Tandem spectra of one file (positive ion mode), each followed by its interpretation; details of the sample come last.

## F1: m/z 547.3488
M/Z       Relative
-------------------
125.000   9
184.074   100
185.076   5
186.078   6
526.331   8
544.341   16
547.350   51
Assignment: Tentatively the lipid LPC 19:4 (C27H48NO7P, [M+NH4]+). Observed at 73 s.
Assigned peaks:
184.074 = C5H15NO4P+
547.350 = precursor

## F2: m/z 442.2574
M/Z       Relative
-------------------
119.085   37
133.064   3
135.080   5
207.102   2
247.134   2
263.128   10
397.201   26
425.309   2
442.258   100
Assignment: Tentative composition C26H36NO5+. Observed at 55 s.
Assigned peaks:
119.085 = C9H11+
133.064 = C9H9O+
135.080 = C9H11O+
207.102 = C12H15O3+
247.134 = C15H19O3+
263.128 = C15H19O4+
397.201 = C24H29O5+ (C2H7N lost)
442.258 = precursor

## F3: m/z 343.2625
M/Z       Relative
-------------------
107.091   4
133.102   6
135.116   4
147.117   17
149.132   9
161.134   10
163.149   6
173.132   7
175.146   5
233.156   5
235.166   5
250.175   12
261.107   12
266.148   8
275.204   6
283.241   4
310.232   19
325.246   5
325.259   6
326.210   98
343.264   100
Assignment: Tentative composition C23H35O2+. This ion alone may not settle the call. Observed at 33 s.

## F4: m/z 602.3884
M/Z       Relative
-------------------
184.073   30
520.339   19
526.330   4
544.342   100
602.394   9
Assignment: Formula candidates: C38H52NO5+ 0.09. Observed at 73 s.

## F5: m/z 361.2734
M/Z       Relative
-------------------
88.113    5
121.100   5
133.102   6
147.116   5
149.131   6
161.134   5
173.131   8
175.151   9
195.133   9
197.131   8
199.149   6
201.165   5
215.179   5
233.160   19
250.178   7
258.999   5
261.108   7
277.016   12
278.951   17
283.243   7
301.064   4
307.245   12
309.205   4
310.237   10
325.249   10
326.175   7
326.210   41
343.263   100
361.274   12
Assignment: Likely formula C23H36O3 ([M+H]+, ion C23H37O3+). Observed at 33 s.
Assigned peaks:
133.102 = C10H13+
147.116 = C11H15+
199.149 = C15H19+
201.165 = C15H21+
215.179 = C16H23+
283.243 = C21H31+ (C2H6O3 lost)
307.245 = C23H31+ (3 H2O lost)
343.263 = C23H35O2+ (H2O lost)
361.274 = precursor

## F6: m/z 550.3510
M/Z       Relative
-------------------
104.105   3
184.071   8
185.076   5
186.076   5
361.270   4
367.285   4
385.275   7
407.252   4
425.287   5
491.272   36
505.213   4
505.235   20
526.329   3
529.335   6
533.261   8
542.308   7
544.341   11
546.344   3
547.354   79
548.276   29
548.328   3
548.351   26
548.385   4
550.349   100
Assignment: The ion is C27H53NO8P+. This scan alone may not settle the call. Much of the strong signal is not assigned to this ion. Observed at 73 s.

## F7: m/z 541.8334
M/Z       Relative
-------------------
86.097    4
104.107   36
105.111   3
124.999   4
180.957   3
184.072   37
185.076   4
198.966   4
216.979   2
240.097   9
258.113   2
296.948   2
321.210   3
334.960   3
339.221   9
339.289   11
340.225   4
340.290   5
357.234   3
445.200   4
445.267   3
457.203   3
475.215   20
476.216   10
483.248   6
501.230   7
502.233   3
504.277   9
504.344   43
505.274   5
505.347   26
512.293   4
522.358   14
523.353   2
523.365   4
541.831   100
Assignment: Small ions: 104.107 C5H14NO+, 86.097 C5H12N+. Observed at 107 s.

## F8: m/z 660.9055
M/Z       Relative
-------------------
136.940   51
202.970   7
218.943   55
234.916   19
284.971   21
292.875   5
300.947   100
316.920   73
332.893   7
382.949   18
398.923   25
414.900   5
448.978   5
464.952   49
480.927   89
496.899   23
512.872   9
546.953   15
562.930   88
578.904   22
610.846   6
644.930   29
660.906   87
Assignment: Reads as inorganic or metal-containing ion. Observed at 25 s.

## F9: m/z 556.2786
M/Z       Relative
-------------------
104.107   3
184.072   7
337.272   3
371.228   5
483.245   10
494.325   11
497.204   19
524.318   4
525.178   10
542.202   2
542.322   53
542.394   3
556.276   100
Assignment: Mass differences fit C3H9N to 497.204. Small ions: 104.107 C5H14NO+. Observed at 67 s.

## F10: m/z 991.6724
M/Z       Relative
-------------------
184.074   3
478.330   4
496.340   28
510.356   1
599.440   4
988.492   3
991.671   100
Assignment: Tentative composition C48H101N2O14P2+. Likely class: Glycerophospholipids. Observed at 97 s.
Assigned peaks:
184.074 = C5H15NO4P+
991.671 = precursor

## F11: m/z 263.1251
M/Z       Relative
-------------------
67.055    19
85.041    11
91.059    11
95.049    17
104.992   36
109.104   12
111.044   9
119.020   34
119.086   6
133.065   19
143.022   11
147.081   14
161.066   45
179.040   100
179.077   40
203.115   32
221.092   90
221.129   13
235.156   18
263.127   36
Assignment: Small ions: 119.086 C9H11+, 85.041 C3H5N2O+, 67.055 C5H7+. Observed at 60 s.

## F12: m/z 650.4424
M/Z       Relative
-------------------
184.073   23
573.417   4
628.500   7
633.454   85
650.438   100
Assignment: Tentative composition C33H65NO9P+. Observed at 138 s.

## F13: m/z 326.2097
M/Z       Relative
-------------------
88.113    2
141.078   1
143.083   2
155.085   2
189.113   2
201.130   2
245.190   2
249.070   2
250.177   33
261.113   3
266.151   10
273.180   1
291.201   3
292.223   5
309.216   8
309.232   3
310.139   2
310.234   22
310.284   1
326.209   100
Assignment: Mass differences fit H2S to 292.223. Small ions: 88.113 C5H14N+. Observed at 33 s.

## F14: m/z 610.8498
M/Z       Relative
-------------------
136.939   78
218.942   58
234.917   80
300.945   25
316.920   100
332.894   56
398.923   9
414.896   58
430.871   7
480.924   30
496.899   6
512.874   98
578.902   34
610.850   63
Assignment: Reads as inorganic or metal-containing ion. Observed at 25 s.

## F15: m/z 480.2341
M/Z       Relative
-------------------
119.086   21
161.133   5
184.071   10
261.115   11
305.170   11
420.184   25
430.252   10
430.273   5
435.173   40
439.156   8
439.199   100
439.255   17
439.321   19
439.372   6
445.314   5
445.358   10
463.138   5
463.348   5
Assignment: Mass differences fit C2H7N to 435.173. Small ions: 119.086 C9H11+. Observed at 61 s.

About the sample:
Organism or sample type: Mus musculus
Material: plasma
Time: 10 months
Treatment: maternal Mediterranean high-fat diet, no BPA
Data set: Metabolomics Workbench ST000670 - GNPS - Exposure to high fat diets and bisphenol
